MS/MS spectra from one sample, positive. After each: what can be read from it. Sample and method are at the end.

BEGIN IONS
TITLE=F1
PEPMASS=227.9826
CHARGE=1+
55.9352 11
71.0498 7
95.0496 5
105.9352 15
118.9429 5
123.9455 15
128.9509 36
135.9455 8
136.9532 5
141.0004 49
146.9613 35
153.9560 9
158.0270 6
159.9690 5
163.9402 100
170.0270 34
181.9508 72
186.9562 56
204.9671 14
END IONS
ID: Reads as inorganic or metal-containing ion. Confidence 0.80. RT = 15.1 min

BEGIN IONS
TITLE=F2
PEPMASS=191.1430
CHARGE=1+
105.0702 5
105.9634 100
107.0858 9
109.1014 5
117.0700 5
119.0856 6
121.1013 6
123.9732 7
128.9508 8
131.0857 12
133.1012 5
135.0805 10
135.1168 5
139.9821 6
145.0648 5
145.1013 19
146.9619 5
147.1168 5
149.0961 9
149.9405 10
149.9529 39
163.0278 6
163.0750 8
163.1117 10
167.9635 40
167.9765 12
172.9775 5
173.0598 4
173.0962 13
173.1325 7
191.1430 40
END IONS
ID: Best ion formula, uncertain: C13H19O+. The call may need more than this one scan. RT = 15.1 min

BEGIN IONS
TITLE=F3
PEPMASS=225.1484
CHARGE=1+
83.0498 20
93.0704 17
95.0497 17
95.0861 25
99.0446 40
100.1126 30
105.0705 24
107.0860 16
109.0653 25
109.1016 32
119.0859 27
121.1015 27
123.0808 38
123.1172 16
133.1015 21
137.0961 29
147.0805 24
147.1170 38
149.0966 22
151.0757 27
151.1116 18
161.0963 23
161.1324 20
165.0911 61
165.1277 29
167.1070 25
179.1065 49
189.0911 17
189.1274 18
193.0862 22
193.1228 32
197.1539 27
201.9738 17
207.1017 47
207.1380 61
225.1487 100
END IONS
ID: C13H21O3+; most likely C13H20O3 as [M+H]+. No structure assigned. Confidence 0.72. RT = 15.1 min.
Peak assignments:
- 83.0498 = C5H7O+
- 93.0704 = C7H9+
- 95.0497 = C6H7O+
- 95.0861 = C7H11+
- 99.0446 = C5H7O2+
- 105.0705 = C8H9+
- 107.0860 = C8H11+
- 109.0653 = C7H9O+
- 109.1016 = C8H13+
- 119.0859 = C9H11+
- 121.1015 = C9H13+
- 123.0808 = C8H11O+
- 123.1172 = C9H15+
- 133.1015 = C10H13+
- 137.0961 = C9H13O+
- 147.0805 = C10H11O+
- 147.1170 = C11H15+
- 149.0966 = C10H13O+
- 151.0757 = C9H11O2+
- 151.1116 = C10H15O+
- 161.0963 = C11H13O+
- 161.1324 = C12H17+
- 165.0911 = C10H13O2+
- 165.1277 = C11H17O+
- 167.1070 = C10H15O2+
- 179.1065 = C11H15O2+
- 189.1274 = C13H17O+
- 193.1228 = C12H17O2+
- 197.1539 = C12H21O2+
- 207.1380 = C13H19O2+
- 225.1487 = precursor

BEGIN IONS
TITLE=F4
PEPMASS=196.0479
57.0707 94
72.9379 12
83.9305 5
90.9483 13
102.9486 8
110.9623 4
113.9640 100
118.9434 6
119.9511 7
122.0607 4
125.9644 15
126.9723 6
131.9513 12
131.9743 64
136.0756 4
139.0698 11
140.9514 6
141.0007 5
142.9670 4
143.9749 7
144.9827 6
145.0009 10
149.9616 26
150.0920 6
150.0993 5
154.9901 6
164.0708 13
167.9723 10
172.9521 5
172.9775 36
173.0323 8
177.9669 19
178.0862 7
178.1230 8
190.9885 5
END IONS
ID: No annotation. RT = 15.2 min

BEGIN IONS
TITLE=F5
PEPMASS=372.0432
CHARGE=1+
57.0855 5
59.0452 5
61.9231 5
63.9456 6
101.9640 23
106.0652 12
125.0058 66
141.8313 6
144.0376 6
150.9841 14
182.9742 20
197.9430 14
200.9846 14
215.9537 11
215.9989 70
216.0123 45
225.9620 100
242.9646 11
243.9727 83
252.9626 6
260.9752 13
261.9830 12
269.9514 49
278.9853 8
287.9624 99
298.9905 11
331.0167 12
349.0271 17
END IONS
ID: Reads as inorganic or metal-containing ion. Confidence 0.80. RT = 14.9 min

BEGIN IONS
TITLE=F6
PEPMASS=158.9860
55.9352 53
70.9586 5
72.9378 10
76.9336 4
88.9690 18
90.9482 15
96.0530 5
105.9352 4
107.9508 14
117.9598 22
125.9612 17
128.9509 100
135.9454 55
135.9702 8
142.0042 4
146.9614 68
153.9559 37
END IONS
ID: Reads as inorganic or metal-containing ion. Confidence 0.80. RT = 15.5 min

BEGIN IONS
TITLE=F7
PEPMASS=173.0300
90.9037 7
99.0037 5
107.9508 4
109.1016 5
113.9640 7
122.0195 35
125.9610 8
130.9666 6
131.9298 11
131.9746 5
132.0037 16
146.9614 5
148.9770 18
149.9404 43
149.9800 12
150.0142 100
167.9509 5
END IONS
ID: Reads as inorganic or metal-containing ion. A better scan would help confirm this. Confidence 0.78. RT = 15.2 min

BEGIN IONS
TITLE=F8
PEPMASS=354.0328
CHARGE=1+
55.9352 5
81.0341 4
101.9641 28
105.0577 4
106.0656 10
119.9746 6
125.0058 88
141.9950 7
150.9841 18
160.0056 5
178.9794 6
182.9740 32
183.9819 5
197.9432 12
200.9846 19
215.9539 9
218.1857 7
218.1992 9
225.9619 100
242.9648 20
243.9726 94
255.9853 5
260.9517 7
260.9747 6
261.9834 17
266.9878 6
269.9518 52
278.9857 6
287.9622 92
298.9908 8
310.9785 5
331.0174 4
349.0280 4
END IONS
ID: Reads as inorganic or metal-containing ion. Confidence 0.80. RT = 15.0 min

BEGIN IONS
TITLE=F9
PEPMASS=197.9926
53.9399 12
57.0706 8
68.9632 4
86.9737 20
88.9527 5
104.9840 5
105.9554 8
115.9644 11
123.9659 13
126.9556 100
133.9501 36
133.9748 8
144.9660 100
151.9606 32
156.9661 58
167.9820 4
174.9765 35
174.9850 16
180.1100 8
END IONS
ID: Reads as inorganic or metal-containing ion. Confidence 0.80. RT = 15.2 min

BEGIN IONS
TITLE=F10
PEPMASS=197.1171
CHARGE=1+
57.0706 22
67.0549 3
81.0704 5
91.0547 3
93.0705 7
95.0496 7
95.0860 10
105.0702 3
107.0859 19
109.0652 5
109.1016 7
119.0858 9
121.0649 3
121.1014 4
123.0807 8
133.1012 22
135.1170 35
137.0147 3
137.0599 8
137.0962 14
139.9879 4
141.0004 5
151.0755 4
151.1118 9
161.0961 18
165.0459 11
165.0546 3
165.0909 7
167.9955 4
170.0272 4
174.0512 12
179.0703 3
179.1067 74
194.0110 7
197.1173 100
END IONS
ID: Likely Loliolide, CC1(C)CC(O)CC2(C)OC(=O)C=C12 (C11H16O3, [M+H]+). Likely class: Benzofurans. Confidence 0.81. RT = 15.1 min.
Peak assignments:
- 57.0706 = C4H9+
- 67.0549 = C5H7+
- 81.0704 = C6H9+
- 91.0547 = C7H7+
- 93.0705 = C7H9+
- 95.0496 = C6H7O+
- 95.0860 = C7H11+
- 105.0702 = C8H9+
- 107.0859 = C8H11+
- 109.0652 = C7H9O+
- 109.1016 = C8H13+
- 119.0858 = C9H11+
- 121.0649 = C8H9O+
- 121.1014 = C9H13+
- 123.0807 = C8H11O+
- 133.1012 = C10H13+
- 135.1170 = C10H15+
- 137.0599 = C8H9O2+
- 137.0962 = C9H13O+
- 151.0755 = C9H11O2+
- 151.1118 = C10H15O+
- 161.0961 = C11H13O+
- 165.0909 = C10H13O2+
- 179.1067 = C11H15O2+
- 197.1173 = precursor
Structure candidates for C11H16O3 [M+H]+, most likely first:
- 0.81 Loliolide, CC1(C)CC(O)CC2(C)OC(=O)C=C12
- 0.19 something else

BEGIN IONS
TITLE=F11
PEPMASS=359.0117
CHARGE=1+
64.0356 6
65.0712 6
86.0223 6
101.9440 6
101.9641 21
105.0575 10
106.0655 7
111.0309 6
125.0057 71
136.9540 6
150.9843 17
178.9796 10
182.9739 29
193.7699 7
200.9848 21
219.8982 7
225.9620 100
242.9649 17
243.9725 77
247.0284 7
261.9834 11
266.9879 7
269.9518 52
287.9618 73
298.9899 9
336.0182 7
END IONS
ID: Reads as inorganic or metal-containing ion. Confidence 0.80. RT = 14.9 min

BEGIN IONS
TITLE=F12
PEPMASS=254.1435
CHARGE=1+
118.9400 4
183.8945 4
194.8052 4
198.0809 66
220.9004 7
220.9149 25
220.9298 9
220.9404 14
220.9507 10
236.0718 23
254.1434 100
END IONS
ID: Likely Irgarol, CSc1nc(NC2CC2)nc(NC(C)(C)C)n1 (C11H19N5S, [M+H]+). RT = 15.6 min

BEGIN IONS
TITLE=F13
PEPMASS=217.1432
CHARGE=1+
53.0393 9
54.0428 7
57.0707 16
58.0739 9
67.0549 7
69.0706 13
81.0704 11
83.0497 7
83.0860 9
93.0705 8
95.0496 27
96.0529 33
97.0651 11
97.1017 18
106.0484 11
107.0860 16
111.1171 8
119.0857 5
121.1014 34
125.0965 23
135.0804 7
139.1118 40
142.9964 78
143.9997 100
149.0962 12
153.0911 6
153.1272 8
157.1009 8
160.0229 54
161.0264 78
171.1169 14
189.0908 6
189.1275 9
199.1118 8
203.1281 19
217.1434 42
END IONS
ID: Ion formula C11H21O4+; adduct and structure open. RT = 15.1 min

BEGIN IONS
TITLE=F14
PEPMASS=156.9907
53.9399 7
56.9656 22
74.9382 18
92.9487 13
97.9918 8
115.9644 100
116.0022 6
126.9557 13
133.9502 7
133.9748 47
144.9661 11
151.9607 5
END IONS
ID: Reads as inorganic or metal-containing ion. Confidence 0.80. RT = 15.3 min

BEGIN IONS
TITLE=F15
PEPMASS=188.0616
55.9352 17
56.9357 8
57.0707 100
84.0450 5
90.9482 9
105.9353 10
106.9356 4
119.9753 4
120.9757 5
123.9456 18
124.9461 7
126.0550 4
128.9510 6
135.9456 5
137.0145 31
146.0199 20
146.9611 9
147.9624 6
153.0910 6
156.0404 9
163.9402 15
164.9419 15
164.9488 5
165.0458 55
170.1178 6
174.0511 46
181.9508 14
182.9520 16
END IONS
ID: Unknown. RT = 15.2 min

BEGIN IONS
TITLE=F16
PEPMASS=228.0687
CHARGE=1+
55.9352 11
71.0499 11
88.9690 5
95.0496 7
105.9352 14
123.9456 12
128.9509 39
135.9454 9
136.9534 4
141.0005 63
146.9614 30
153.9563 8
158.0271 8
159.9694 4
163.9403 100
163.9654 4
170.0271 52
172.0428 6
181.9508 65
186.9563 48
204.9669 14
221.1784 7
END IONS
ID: Best ion formula, uncertain: C10H14NO3S+. The call may need more than this one scan. Much of the strong signal is not assigned to this ion. RT = 15.4 min

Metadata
Source given for the study: environmental samples
Extract: PPL solid-phase extraction
Material: algae extract 45% in marine DOM
Method: laboratory 8
Project: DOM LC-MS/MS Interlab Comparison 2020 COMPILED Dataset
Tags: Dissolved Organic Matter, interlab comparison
